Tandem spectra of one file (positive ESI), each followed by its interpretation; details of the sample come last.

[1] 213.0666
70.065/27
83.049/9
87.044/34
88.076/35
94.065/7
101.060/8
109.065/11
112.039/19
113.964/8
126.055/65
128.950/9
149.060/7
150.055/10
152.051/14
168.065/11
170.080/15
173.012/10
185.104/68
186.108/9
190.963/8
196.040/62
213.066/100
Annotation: Ion formula probably C7H14N2NaO2S+. Class: Carboxylic acids and derivatives. This ion alone may not settle the call. Confidence 0.79. RT = 0.5 min.
Assigned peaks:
  213.066 C7H14N2NaO2S+ (precursor)
  196.040 C7H11NNaO2S+
  152.051 C6H11NNaS+
  126.055 C6H8NO2+
  112.039 C5H6NO2+
  109.065 C7H9O+
  101.060 C5H9O2+
  94.065 C6H8N+
  88.076 C4H10NO+
  87.044 C4H7O2+
  83.049 C5H7O+
  70.065 C4H8N+

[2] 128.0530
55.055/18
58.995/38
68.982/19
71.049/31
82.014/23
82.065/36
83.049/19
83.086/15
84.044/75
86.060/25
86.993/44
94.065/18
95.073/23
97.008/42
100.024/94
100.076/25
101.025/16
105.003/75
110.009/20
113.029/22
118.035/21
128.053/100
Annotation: Ion formula probably C6H10NS+. Possibly formed in the source. Some main peaks are unassigned, so the spectrum may be mixed. RT = 0.5 min

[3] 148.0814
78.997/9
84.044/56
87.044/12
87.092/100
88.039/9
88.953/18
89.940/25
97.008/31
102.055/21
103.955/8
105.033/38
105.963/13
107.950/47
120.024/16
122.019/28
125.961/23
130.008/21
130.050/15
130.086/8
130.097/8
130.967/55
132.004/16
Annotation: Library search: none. Formula: undetermined. RT = 0.6 min

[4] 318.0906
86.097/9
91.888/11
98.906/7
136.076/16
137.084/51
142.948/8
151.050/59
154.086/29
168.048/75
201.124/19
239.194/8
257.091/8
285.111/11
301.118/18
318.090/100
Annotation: Likely formula C15H15N3O3S ([M+H]+, ion C15H16N3O3S+). This scan alone may not settle the call. Confidence 0.77. RT = 0.7 min.
Assigned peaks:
  318.090 C15H16N3O3S+ (precursor)
  285.111 C15H15N3O3+•
  257.091 C14H13N2O3+
  168.048 C8H10NOS+
  154.086 C8H12NO2+
  151.050 C7H7N2O2+
  137.084 C8H11NO+•
  136.076 C8H10NO+

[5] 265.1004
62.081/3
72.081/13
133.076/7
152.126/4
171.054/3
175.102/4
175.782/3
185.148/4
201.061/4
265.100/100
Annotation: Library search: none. Formula candidates: C13H17N2O2S+ (score 0.53, explains 42%). Top candidate: [M+H]+ of C13H16N2O2S. Assuming C13H17N2O2S+: main product ions: 133.076 C8H9N2+, 72.081 C4H10N+. RT = 2.0 min

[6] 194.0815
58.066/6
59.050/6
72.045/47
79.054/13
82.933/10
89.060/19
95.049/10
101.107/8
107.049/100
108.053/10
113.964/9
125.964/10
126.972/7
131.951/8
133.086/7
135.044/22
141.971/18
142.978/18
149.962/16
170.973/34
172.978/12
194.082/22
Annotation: Ion formula probably C10H12NO3+. This scan alone may not settle the call. Confidence 0.82. RT = 2.4 min.
Assigned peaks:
  194.082 C10H12NO3+ (precursor)
  135.044 C8H7O2+
  107.049 C7H7O+
  95.049 C6H7O+
  89.060 C4H9O2+
  79.054 C6H7+
  72.045 C3H6NO+
  59.050 C3H7O+
  58.066 C3H8N+

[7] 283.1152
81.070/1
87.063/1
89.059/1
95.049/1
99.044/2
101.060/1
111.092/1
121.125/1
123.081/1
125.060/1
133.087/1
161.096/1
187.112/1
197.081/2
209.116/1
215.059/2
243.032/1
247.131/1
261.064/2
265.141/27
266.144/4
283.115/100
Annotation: Ion formula probably C12H20NaO6+. This ion alone may not settle the call. RT = 2.4 min

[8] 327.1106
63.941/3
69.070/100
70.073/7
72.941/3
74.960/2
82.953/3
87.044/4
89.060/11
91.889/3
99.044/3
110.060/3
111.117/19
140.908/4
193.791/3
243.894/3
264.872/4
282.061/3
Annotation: Likely formula C12H22O8S ([M+H]+, ion C12H23O8S+). This ion alone may not settle the call. Confidence 0.79. RT = 2.5 min.
Assigned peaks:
  111.117 C8H15+
  89.060 C4H9O2+
  69.070 C5H9+

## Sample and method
Organism: Homo sapiens
Acquired on: Q Exactive
Study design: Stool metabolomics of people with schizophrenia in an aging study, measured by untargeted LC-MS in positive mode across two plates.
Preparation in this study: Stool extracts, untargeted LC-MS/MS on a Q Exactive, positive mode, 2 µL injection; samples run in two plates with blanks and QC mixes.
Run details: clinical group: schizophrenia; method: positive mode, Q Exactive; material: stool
Study: Schizophrenia and aging study
MassIVE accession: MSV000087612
